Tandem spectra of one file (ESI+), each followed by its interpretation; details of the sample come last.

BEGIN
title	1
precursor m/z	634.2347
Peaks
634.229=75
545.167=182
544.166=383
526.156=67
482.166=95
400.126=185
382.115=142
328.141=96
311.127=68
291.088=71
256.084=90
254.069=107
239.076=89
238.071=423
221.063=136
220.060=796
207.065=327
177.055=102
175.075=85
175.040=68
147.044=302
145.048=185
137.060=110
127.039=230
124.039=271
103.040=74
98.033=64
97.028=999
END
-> Low-mass fragments fit 127.039 C6H7O3+, 97.028 C5H5O2+. tR 225 s.

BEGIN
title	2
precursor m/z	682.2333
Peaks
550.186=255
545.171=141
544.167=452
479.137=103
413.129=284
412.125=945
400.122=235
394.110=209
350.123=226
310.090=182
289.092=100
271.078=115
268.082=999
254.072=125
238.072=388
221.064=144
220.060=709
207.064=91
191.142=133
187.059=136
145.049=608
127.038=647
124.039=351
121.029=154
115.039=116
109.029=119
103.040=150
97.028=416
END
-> C31H40NO16+; most likely C31H39NO16 as [M+H]+. No structure assigned. This scan alone may not settle the call. (p = 0.76). tR 226 s.
Peaks: 97.028 C5H5O2+ | 103.040 C4H7O3+ | 109.029 C6H5O2+ | 115.039 C5H7O3+ | 121.029 C7H5O2+ | 124.039 C6H6NO2+ | 127.038 C6H7O3+ | 145.049 C6H9O4+ | 187.059 C8H11O5+ | 191.142 C13H19O+ | 220.060 C11H10NO4+ | 238.072 C11H12NO5+ | 254.072 C19H10O+• | 268.082 C12H14NO6+ | 289.092 C12H17O8+ | 350.123 C17H20NO7+ | 394.110 C15H22O12+• | 412.125 C18H22NO10+ | 544.167 C23H30NO14+ | 550.186 C30H30O10+•

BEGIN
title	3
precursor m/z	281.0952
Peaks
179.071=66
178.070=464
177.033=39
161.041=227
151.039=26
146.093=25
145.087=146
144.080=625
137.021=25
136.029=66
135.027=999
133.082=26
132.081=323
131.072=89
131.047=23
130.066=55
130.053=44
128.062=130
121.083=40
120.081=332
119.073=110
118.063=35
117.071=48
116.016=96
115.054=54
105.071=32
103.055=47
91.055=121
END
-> C13H17N2O3S+; most likely C13H16N2O3S as [M+H]+. No structure assigned. (p = 0.85). tR 229 s.
Peaks: 91.055 C7H7+ | 103.055 C8H7+ | 115.054 C9H7+ | 116.016 C4H6NOS+ | 119.073 C8H9N+• | 120.081 C8H10N+ | 128.062 C10H8+• | 130.066 C9H8N+ | 132.081 C9H10N+ | 135.027 C8H7S+ | 144.080 C10H10N+ | 145.087 C7H13O3+ | 161.041 C10H9S+
Possible structures for C13H16N2O3S [M+H]+ (probability): 20% O=C(O)CNC(=O)C1CSC(Cc2ccccc2)N1 (in silico) | 80% something else

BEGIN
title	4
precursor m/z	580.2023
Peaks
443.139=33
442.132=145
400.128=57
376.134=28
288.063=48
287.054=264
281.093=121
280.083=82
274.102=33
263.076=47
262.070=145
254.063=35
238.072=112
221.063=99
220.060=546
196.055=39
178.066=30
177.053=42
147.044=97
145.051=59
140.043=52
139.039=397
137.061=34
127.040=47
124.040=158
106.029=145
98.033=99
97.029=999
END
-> C27H34NO13+; most likely C27H33NO13 as [M+H]+. No structure assigned. Likely class: Organooxygen compounds. (p = 0.75). tR 230 s.
Peaks: 97.029 C5H5O2+ | 106.029 C6H4NO+ | 124.040 C6H6NO2+ | 127.040 C6H7O3+ | 139.039 C7H7O3+ | 147.044 C9H7O2+ | 220.060 C11H10NO4+ | 238.072 C11H12NO5+ | 262.070 C13H12NO5+ | 287.054 C15H11O6+

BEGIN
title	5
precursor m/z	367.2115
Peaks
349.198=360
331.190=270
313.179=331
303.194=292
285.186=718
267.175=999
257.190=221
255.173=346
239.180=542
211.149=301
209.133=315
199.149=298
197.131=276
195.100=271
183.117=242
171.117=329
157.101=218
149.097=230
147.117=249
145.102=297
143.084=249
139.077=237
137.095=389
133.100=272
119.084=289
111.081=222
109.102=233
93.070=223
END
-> Tentative composition C20H31O6+. The call may need more than this one scan. (p = 0.69). tR 232 s.
Peaks: 93.070 C7H9+ | 109.102 C8H13+ | 111.081 C7H11O+ | 147.117 C11H15+ | 149.097 C10H13O+ | 157.101 C12H13+ | 171.117 C13H15+ | 183.117 C14H15+ | 199.149 C15H19+ | 239.180 C18H23+ | 257.190 C18H25O+ | 267.175 C19H23O+ | 285.186 C19H25O2+ loss of CH6O4 | 313.179 C20H25O3+ loss of 3 H2O | 331.190 C20H27O4+ loss of 2 H2O

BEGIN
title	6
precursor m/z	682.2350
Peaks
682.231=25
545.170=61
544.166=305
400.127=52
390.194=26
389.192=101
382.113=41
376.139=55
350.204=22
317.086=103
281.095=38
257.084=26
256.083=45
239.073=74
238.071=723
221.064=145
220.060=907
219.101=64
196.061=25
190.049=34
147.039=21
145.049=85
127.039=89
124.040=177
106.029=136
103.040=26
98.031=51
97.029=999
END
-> C31H40NO16+; most likely C31H39NO16 as [M+H]+. No structure assigned. (p = 0.79). tR 233 s.
Peaks: 97.029 C5H5O2+ | 106.029 C6H4NO+ | 124.040 C6H6NO2+ | 127.039 C6H7O3+ | 145.049 C6H9O4+ | 219.101 C13H15O3+ | 220.060 C11H10NO4+ | 238.071 C11H12NO5+ | 256.083 C11H14NO6+ | 317.086 C13H17O9+ | 376.139 C19H22NO7+ | 382.113 C17H20NO9+ | 544.166 C23H30NO14+ | 682.231 precursor

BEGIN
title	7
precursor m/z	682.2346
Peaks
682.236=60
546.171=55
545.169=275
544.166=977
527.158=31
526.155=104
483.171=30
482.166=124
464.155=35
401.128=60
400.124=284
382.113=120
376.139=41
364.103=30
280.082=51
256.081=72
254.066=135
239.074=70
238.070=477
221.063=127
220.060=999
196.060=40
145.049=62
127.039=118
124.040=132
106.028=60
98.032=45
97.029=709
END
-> C31H40NO16+; most likely C31H39NO16 as [M+H]+. No structure assigned. (p = 0.82). tR 237 s.
Peaks: 97.029 C5H5O2+ | 106.028 C6H4NO+ | 124.040 C6H6NO2+ | 127.039 C6H7O3+ | 145.049 C6H9O4+ | 220.060 C11H10NO4+ | 238.070 C11H12NO5+ | 254.066 C11H12NO6+ | 256.081 C11H14NO6+ | 280.082 C13H14NO6+ | 376.139 C19H22NO7+ | 382.113 C17H20NO9+ | 400.124 C17H22NO10+ | 482.166 C22H28NO11+ | 526.155 C23H28NO13+ | 544.166 C23H30NO14+ | 682.236 precursor

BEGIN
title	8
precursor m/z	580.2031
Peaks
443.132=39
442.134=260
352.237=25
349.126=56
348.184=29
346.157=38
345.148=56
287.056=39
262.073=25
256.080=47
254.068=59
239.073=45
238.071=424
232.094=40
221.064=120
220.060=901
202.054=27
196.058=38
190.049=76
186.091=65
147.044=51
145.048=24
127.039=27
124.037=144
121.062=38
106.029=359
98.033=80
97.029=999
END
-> C27H34NO13+; most likely C27H33NO13 as [M+H]+. No structure assigned. (p = 0.83). tR 240 s.
Peaks: 97.029 C5H5O2+ | 106.029 C6H4NO+ | 147.044 C9H7O2+ | 186.091 C12H12NO+ | 190.049 C10H8NO3+ | 220.060 C11H10NO4+ | 238.071 C11H12NO5+ | 442.134 C19H24NO11+

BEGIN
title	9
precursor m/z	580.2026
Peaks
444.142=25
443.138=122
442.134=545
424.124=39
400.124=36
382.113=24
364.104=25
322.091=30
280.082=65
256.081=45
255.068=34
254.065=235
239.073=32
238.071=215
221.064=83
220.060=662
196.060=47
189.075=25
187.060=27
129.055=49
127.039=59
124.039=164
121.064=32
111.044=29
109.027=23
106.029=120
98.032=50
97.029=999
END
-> C27H34NO13+; most likely C27H33NO13 as [M+H]+. No structure assigned. (p = 0.85). tR 247 s.
Peaks: 97.029 C5H5O2+ | 106.029 C6H4NO+ | 124.039 C6H6NO2+ | 127.039 C6H7O3+ | 129.055 C6H9O3+ | 196.060 C9H10NO4+ | 220.060 C11H10NO4+ | 238.071 C11H12NO5+ | 254.065 C11H12NO6+ | 256.081 C11H14NO6+ | 280.082 C13H14NO6+ | 442.134 C19H24NO11+

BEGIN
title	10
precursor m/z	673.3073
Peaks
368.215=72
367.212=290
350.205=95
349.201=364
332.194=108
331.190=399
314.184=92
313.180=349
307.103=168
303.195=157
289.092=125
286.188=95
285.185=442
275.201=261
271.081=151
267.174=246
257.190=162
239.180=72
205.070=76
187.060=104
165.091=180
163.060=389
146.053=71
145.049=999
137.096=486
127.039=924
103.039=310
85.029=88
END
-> C32H49O15+; most likely C32H48O15 as [M+H]+. No structure assigned. (p = 0.81). tR 247 s.
Peaks: 85.029 C4H5O2+ | 103.039 C4H7O3+ | 127.039 C6H7O3+ | 137.096 C9H13O+ | 145.049 C6H9O4+ | 163.060 C6H11O5+ | 165.091 C10H13O2+ | 187.060 C8H11O5+ | 205.070 C8H13O6+ | 239.180 C18H23+ | 257.190 C18H25O+ | 267.174 C19H23O+ | 271.081 C12H15O7+ | 275.201 C18H27O2+ | 285.185 C19H25O2+ | 289.092 C12H17O8+ | 303.195 C19H27O3+ | 307.103 C12H19O9+ | 313.180 C20H25O3+ | 331.190 C20H27O4+ | 349.201 C20H29O5+ | 367.212 C20H31O6+

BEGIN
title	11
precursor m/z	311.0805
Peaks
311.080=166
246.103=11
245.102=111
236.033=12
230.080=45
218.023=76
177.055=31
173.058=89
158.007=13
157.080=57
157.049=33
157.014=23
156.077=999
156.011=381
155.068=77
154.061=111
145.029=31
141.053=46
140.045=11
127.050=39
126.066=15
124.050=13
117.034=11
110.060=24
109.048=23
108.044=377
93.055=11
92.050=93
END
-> Likely Sulfadimethoxine, COc1cc(NS(=O)(=O)c2ccc(N)cc2)nc(OC)n1 (C12H14N4O4S, [M+H]+). Likely class: Benzene and substituted derivatives. (p = 0.79). tR 262 s.
Peaks: 92.050 C6H6N+ from *c1ccc(N)cc1 | 108.044 C6H6NO+ | 154.061 C6H8N3O2+ from *Nc1cc(OC)nc(OC)n1 | 156.011 C6H6NO2S+ from *S(=O)(=O)c1ccc(N)cc1 | 156.077 C6H10N3O2+ from *Nc1cc(OC)nc(OC)n1 | 218.023 C6H8N3O4S+ from *S(=O)(=O)Nc1cc(OC)nc(OC)n1 | 245.102 C12H13N4O2+ loss of H2O2S | 311.080 precursor
Possible structures for C12H14N4O4S [M+H]+ (probability): 79% Sulfadimethoxine, COc1cc(NS(=O)(=O)c2ccc(N)cc2)nc(OC)n1 | 9% sulphamoprine, COc1cc(OC)nc(NS(=O)(=O)c2ccc(N)cc2)n1 | 5% Sulfadoxine, COc1ncnc(NS(=O)(=O)c2ccc(N)cc2)c1OC | 7% something else

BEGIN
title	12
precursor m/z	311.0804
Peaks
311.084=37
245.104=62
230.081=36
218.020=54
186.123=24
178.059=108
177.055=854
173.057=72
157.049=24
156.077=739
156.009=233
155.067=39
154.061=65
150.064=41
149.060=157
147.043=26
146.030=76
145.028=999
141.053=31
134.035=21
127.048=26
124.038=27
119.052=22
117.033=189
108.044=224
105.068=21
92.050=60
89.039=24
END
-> [M+H]+ of C12H14N4O4S; a weak lead is Sulfadimethoxine, COc1cc(NS(=O)(=O)c2ccc(N)cc2)nc(OC)n1 or something close to it. (p = 0.50). tR 265 s.
Peaks: 92.050 C6H6N+ | 108.044 C6H6NO+ | 117.033 C8H5O+ | 145.028 C9H5O2+ | 149.060 C9H9O2+ | 154.061 C6H8N3O2+ | 156.077 C6H10N3O2+ | 173.057 C6H9N2O4+ | 177.055 C10H9O3+ | 245.104 C12H13N4O2+ loss of H2O2S | 311.084 precursor
Possible structures for C12H14N4O4S [M+H]+ (probability): 22% Sulfadimethoxine, COc1cc(NS(=O)(=O)c2ccc(N)cc2)nc(OC)n1 | 6% sulphamoprine, COc1cc(OC)nc(NS(=O)(=O)c2ccc(N)cc2)n1 | 72% something else

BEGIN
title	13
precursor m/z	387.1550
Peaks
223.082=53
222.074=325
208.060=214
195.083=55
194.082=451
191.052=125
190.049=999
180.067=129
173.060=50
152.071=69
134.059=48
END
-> Tentative composition C20H23N2O6+. (p = 0.85). tR 271 s.
Peaks: 134.059 C8H8NO+ | 152.071 C8H10NO2+ | 173.060 C11H9O2+ | 190.049 C10H8NO3+ | 194.082 C10H12NO3+ | 208.060 C10H10NO4+

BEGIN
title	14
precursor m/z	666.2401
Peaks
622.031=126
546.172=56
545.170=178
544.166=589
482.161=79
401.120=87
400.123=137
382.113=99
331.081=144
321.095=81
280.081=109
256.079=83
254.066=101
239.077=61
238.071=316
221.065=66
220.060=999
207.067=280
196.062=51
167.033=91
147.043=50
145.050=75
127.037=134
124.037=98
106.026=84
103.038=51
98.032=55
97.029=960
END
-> Tentative composition C31H40NO15+. (p = 0.53). tR 273 s.
Peaks: 97.029 C5H5O2+ | 103.038 C4H7O3+ | 145.050 C6H9O4+ | 220.060 C11H10NO4+ | 238.071 C11H12NO5+ | 254.066 C11H12NO6+ | 280.081 C13H14NO6+ | 331.081 C17H15O7+ | 382.113 C17H20NO9+ | 400.123 C17H22NO10+ | 544.166 C23H30NO14+

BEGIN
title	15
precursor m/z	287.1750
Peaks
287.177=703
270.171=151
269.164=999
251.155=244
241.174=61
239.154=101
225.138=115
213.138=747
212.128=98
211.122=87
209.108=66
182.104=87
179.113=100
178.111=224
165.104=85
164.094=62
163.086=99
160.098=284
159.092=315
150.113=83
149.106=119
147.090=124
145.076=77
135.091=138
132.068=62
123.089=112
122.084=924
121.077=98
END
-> C17H23N2O2+; most likely C17H22N2O2 as [M+H]+. No structure assigned. (p = 0.99). tR 278 s.
Peaks: 121.077 C7H9N2+ | 122.084 C7H10N2+• | 135.091 C8H11N2+ | 145.076 C9H9N2+ | 159.092 C10H11N2+ | 163.086 C9H11N2O+ | 178.111 C10H14N2O+• | 209.108 C14H13N2+ loss of C3H10O2 | 213.138 C14H17N2+ loss of C3H6O2 | 225.138 C15H17N2+ loss of C2H6O2 | 239.154 C16H19N2+ loss of CH4O2 | 251.155 C17H19N2+ loss of 2 H2O | 287.177 precursor

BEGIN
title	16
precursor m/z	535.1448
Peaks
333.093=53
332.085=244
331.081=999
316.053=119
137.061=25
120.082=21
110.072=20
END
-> Tentative composition C25H27O13+. (p = 0.88). tR 282 s.
Peaks: 331.081 C17H15O7+

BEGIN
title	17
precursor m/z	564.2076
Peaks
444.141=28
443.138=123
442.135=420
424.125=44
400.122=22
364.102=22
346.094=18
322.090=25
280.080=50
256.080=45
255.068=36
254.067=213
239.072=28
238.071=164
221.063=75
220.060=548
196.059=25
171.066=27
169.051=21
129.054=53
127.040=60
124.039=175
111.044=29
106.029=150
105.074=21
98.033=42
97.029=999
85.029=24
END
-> Tentative composition C27H34NO12+. (p = 0.62). tR 288 s.
Peaks: 97.029 C5H5O2+ | 106.029 C6H4NO+ | 124.039 C6H6NO2+ | 127.040 C6H7O3+ | 129.054 C6H9O3+ | 220.060 C11H10NO4+ | 238.071 C11H12NO5+ | 254.067 C11H12NO6+ | 280.080 C13H14NO6+ | 424.125 C19H22NO10+ | 442.135 C19H24NO11+

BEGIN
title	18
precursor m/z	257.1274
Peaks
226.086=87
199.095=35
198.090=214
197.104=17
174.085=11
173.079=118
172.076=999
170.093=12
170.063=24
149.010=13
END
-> Composition C15H17N2O2+; not identified further. This scan alone may not settle the call. (p = 0.93). tR 308 s.
Peaks: 172.076 C11H10NO+ loss of C4H7NO | 198.090 C13H12NO+ loss of C2H5NO | 226.086 C14H12NO2+ loss of CH5N

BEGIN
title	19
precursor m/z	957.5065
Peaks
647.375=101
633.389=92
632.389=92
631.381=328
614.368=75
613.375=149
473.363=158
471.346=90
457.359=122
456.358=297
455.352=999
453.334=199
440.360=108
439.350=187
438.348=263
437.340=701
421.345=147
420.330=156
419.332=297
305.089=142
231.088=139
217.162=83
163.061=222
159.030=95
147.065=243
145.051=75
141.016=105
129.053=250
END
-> C48H77O19+; most likely C48H76O19 as [M+H]+. No structure assigned. (p = 0.79). tR 320 s.
Peaks: 147.065 C6H11O4+ | 159.030 C6H7O5+ | 163.061 C6H11O5+ | 419.332 C30H43O+ | 421.345 C30H45O+ | 437.340 C30H45O2+ | 438.348 C30H46O2+• | 455.352 C30H47O3+ | 471.346 C30H47O4+ | 473.363 C30H49O4+ | 613.375 C36H53O8+ | 631.381 C36H55O9+

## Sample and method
Source given for the study: food metagenome
Acquired on: maXis
Sample: method: dilution 5x; material: peanut
Data set: GFOP - subsets - Qemistree
Keywords: food, global foodomics
